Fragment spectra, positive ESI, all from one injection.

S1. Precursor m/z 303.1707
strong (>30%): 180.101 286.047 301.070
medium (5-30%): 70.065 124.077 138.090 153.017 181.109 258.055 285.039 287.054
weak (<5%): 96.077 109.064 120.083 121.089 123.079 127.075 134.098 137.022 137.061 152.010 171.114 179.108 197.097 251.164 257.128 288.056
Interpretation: Tentative composition C17H23N2O3+. A better scan would help confirm this. Much of the strong signal is not assigned to this ion. Eluted at 3.7 min.

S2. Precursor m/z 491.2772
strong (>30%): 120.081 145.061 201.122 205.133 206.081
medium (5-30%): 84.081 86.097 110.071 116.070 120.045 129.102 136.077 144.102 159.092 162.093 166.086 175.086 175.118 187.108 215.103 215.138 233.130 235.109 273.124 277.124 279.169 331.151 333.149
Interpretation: By mass alone: 144.102 C7H14NO2+, 129.102 C6H13N2O+, 120.081 C8H10N+, 116.070 C5H10NO2+, 86.097 C5H12N+, 84.081 C5H10N+. Possible markers: 120.081 (phenylalanine immonium), 86.097 (leucine or isoleucine immonium), 84.081 (lysine or pipecolate immonium). No formula scored well. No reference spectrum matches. Eluted at 3.8 min.

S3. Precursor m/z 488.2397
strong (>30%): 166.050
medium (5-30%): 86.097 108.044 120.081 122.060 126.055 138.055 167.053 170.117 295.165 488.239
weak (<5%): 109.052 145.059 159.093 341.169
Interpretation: By mass alone: 138.055 C7H8NO2+, 126.055 C6H8NO2+, 122.060 C7H8NO+, 120.081 C8H10N+, 108.044 C6H6NO+, 86.097 C5H12N+. No formula scored well. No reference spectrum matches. Eluted at 3.6 min.

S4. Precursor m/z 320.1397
strong (>30%): 257.107 [C18H13N2+ (CH5NO2 lost)] 318.207
medium (5-30%): 243.092 [C17H11N2+ (C2H7NO2 lost)] 244.097 245.103 256.100 [C18H12N2+•] 258.112 259.122 [C18H15N2+ (CH3NO2 lost)] 285.102 [C19H13N2O+ (H2O + NH3 lost)] 303.113 [C19H15N2O2+ (NH3 lost)]
weak (<5%): 136.075 [C8H10NO+] 164.071 242.100 286.105
Interpretation: C19H18N3O2+; most likely C19H17N3O2 as [M+H]+. No structure assigned. A better scan would help confirm this. Eluted at 3.9 min.
Possible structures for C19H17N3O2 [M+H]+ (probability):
- 2-amino-3-[2-(1H-indol-3-yl)-1H-indol-3-yl]propanoic acid, NC(Cc1c(-c2c[nH]c3ccccc23)[nH]c2ccccc12)C(=O)O, p=0.14
- something else, p=0.86

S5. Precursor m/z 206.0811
strong (>30%): 128.050 [C9H6N+ (C2H6O3 lost)] 146.060 [C9H8NO+ (C2H4O2 lost)]
medium (5-30%): 132.044 [C8H6NO+ (C3H6O2 lost)] 147.063
weak (<5%): 118.066 [C8H8N+ (C3H4O3 lost)] 129.052
Interpretation: [M+H]+ of C11H11NO3; best candidate, uncertain: Methyl oxindole-3-acetate, COC(=O)CC1C(=O)Nc2ccccc21. Class: Indoles and derivatives. Eluted at 3.6 min.
Possible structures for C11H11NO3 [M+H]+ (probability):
- Methyl oxindole-3-acetate, COC(=O)CC1C(=O)Nc2ccccc21, p=0.70
- 2-(4-oxo-2,3-dihydro-1H-quinolin-2-yl)acetic acid, O=C(O)CC1CC(=O)c2ccccc2N1, p=0.04
- something else, p=0.26

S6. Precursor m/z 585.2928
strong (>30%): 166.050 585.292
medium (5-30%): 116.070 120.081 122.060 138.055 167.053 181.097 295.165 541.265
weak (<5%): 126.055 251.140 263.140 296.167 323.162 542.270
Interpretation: By mass alone: 138.055 C7H8NO2+, 122.060 C7H8NO+, 120.081 C8H10N+, 116.070 C5H10NO2+. No formula scored well. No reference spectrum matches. Eluted at 3.8 min.

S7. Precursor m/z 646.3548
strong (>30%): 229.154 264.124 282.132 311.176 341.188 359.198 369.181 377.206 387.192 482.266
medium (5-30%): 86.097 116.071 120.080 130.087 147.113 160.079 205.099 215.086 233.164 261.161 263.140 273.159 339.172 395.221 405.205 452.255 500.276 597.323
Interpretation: By mass alone: 147.113 C6H15N2O2+, 120.080 C8H10N+, 116.071 C5H10NO2+, 86.097 C5H12N+. Possible markers: 86.097 (leucine or isoleucine immonium). No formula scored well. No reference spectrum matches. Eluted at 3.9 min.

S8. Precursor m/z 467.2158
strong (>30%): 110.071 156.076 467.216 [precursor]
medium (5-30%): 84.082 [C5H10N+] 86.097 [C5H12N+] 111.075 120.080 [C8H10N+] 129.101 [C6H13N2O+] 136.076 150.056 166.085 [C9H12NO2+] 301.153 448.277 465.254
weak (<5%): 70.066 [C4H8N+] 107.085 [C8H11+] 116.071 [C5H10NO2+] 130.065 [C9H8N+] 133.102 157.082 180.097 187.144 [C9H19N2O2+] 209.079 229.157 [C16H21O+] 253.141 [C12H22NaO4+] 350.209 450.297 452.186
Interpretation: [M+Na]+ of C24H32N2O6; best candidate, uncertain: JBIR-94, COc1cc(CCC(=O)NCCCCNC(=O)CCc2ccc(O)c(OC)c2)ccc1O. Class: Phenols. Another ion of the same compound would help confirm this. Eluted at 3.9 min.

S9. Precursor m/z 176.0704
strong (>30%): 130.064 [C9H8N+ indolylmethyl (quinolinium)]
medium (5-30%): 103.054 [C8H7+ (C2H3NO2 lost)] 131.070
weak (<5%): 117.059 132.072
Interpretation: Likely Indole-3-acetic acid, O=C(O)Cc1c[nH]c2ccccc12 (C10H9NO2, [M+H]+). Class: Indoles and derivatives. Eluted at 3.6 min.
Possible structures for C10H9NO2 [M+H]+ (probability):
- Indole-3-acetic acid, O=C(O)Cc1c[nH]c2ccccc12, p=0.71
- something else, p=0.29

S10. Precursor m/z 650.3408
strong (>30%): 247.129 [C10H19N2O5+] 360.213 [C16H30N3O6+]
medium (5-30%): 86.097 [C5H12N+] 100.076 [C5H10NO+] 116.071 [C5H10NO2+] 120.081 [C8H10N+] 136.075 [C8H10NO+] 173.091 195.150 [C11H19N2O+] 213.160 [C11H21N2O2+] 229.120 [C13H15N3O+•] 239.106 [C16H15O2+] 241.153 248.131 250.129 257.114 263.139 [C14H19N2O3+] 264.142 274.140 316.189 342.203 [C16H28N3O5+] 361.218 363.210 [C28H27+] 370.198 388.209 389.211 391.207 [C17H31N2O8+] 535.277 [C26H39N4O8+]
Interpretation: C31H48N5O10+; most likely C31H47N5O10 as [M+H]+. No structure assigned. Class: Carboxylic acids and derivatives. Eluted at 3.7 min.

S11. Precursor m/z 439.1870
strong (>30%): 86.097 120.081 [C8H10N+] 129.102 [C6H13N2O+] 136.075 [C8H10NO+] 185.165 345.184
medium (5-30%): 84.081 [C5H10N+] 110.070 116.070 [C5H10NO2+] 121.084 132.101 [C6H14NO2+] 137.059 [C8H9O2+] 146.060 [C9H8NO+] 159.058 169.133 [C9H17N2O+] 171.149 [C9H19N2O+] 184.096 [C9H14NO3+] 197.131 [C15H17+] 207.115 213.159 226.031 251.124 [C9H19N2O6+] 261.127 [C19H17O+] 265.086 [C17H13O3+] 277.120 422.164 437.225 437.256
Interpretation: Tentative composition C24H27N2O6+. A better scan would help confirm this. Eluted at 3.7 min.

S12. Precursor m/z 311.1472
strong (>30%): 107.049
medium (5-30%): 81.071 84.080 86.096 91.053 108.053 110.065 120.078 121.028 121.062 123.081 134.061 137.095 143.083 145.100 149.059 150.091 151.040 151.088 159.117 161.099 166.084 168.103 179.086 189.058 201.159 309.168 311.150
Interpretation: By mass alone: 150.091 C9H12NO+, 123.081 C8H11O+, 107.049 C7H7O+, 91.053 C7H7+, 86.096 C5H12N+, 84.080 C5H10N+. No formula scored well. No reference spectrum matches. Eluted at 3.7 min.

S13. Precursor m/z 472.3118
strong (>30%): 86.096 [C5H12N+] 120.080 [C8H10N+] 200.140 228.132 263.139
medium (5-30%): 70.066 84.080 [C5H10N+] 106.051 110.068 116.070 [C5H10NO2+] 132.081 [C9H10N+] 136.075 [C8H10NO+] 150.056 155.116 159.091 [C10H11N2+] 173.128 [C8H17N2O2+] 181.089 [C13H11N+•] 183.113 [C9H15N2O2+] 185.167 187.145 [C9H19N2O2+] 201.125 [C12H15N3+•] 215.139 [C10H19N2O3+] 217.135 229.120 [C13H15N3O+•] 229.155 [C11H21N2O3+] 245.185 [C12H25N2O3+] 264.143 277.154
Interpretation: C22H42N5O6+; most likely C22H41N5O6 as [M+H]+. No structure assigned. Eluted at 3.7 min.

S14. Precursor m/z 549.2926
strong (>30%): 116.071 [C5H10NO2+] 146.081 [C6H12NO3+] 259.165 [C12H23N2O4+] 263.139 [C14H19N2O3+] 287.160 [C13H23N2O5+]
medium (5-30%): 86.097 [C5H12N+] 100.076 [C5H10NO+] 120.081 [C8H10N+] 147.084 239.176 [C13H23N2O2+] 240.178 260.168 264.143 267.170 [C14H23N2O3+] 288.163
weak (<5%): 126.091 [C7H12NO+] 144.103 159.090 173.091 213.159 [C11H21N2O2+] 241.154 [C12H21N2O3+] 257.187 434.229
Interpretation: Tentative composition C27H41N4O8+. Eluted at 3.7 min.

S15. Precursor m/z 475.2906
strong (>30%): 116.070 [C5H10NO2+] 120.080 [C8H10N+] 187.143 [C9H19N2O2+] 215.139 [C10H19N2O3+] 263.139 [C14H19N2O3+]
medium (5-30%): 86.097 [C5H12N+] 104.052 110.073 123.042 129.104 130.064 142.124 157.101 [C12H13+] 159.092 167.083 169.135 171.111 183.113 [C9H15N2O2+] 185.165 [C10H21N2O+] 188.148 197.128 [C10H17N2O2+] 200.140 [C9H18N3O2+] 201.123 [C9H17N2O3+] 213.159 [C11H21N2O2+] 229.116 258.164 264.138 267.133 [C13H19N2O4+]
Interpretation: C25H39N4O5+; most likely C25H38N4O5 as [M+H]+. No structure assigned. Class: Polypeptides. Eluted at 3.8 min.

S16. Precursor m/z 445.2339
strong (>30%): 137.060 [C8H9O2+] 250.144 [C14H20NO3+] 267.171 [C14H23N2O3+]
medium (5-30%): 72.082 [C4H10N+] 138.063 140.071 [C7H10NO2+] 179.071 [C10H11O3+] 251.147 253.154 268.173 445.235 [precursor]
weak (<5%): 86.097 120.081 [C8H10N+] 249.160
Interpretation: [M+H]+ of C24H32N2O6; best candidate, uncertain: JBIR-94, COc1cc(CCC(=O)NCCCCNC(=O)CCc2ccc(O)c(OC)c2)ccc1O. Class: Phenols. Eluted at 3.9 min.
Possible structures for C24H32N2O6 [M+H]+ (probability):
- JBIR-94, COc1cc(CCC(=O)NCCCCNC(=O)CCc2ccc(O)c(OC)c2)ccc1O, p=0.66
- something else, p=0.34

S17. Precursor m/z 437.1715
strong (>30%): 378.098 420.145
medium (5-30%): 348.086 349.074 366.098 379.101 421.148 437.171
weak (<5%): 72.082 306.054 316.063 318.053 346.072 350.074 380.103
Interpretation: Neutral losses: NH3 to 420.145, C3H9N to 378.098. No formula scored well. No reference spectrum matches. Eluted at 3.9 min.

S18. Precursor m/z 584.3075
strong (>30%): 86.097 [C5H12N+] 116.070 [C5H10NO2+] 120.081 [C8H10N+] 166.052 [C11H6N2+•] 181.097 [C9H13N2O2+] 218.102 232.145 [C13H18N3O+] 260.142 [C19H18N+] 263.138 [C14H19N2O3+] 276.170 [C15H22N3O2+] 294.182 [C15H24N3O3+] 304.165 [C16H22N3O3+] 322.176 [C16H24N3O4+] 331.184 407.206 423.238 451.233 [C25H31N4O4+] 469.246 566.297 [C30H40N5O6+ (H2O lost)] 584.312 [precursor]
medium (5-30%): 110.071 [C5H8N3+] 147.054 [C6H5N5+•] 163.086 [C9H11N2O+] 229.157 [C14H19N3+•] 359.185 379.213 452.238 [C22H34N3O7+] 499.141
Interpretation: Tentative composition C30H42N5O7+. Eluted at 3.7 min.

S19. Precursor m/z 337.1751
strong (>30%): 136.076 [C8H10NO+] 164.071 [C9H10NO2+]
medium (5-30%): 84.081 [C5H10N+] 120.081 [C8H10N+] 124.076 165.076 166.086 [C9H12NO2+] 182.082
weak (<5%): 70.066 85.064 96.081 [C6H10N+] 106.069 109.101 110.070 119.085 121.062 121.102 123.042 123.080 319.197
Interpretation: Tentative composition C17H25N2O5+. Eluted at 3.7 min.

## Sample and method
Sample origin: Mus musculus
MS platform: maXis
Study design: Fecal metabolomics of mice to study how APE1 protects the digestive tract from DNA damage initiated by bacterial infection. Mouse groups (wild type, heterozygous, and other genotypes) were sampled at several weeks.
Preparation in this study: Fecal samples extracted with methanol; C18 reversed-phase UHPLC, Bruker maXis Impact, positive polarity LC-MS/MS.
Material: feces
Extract: methanol
Method: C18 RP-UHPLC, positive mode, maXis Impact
Project: SEED Mouse Fecal
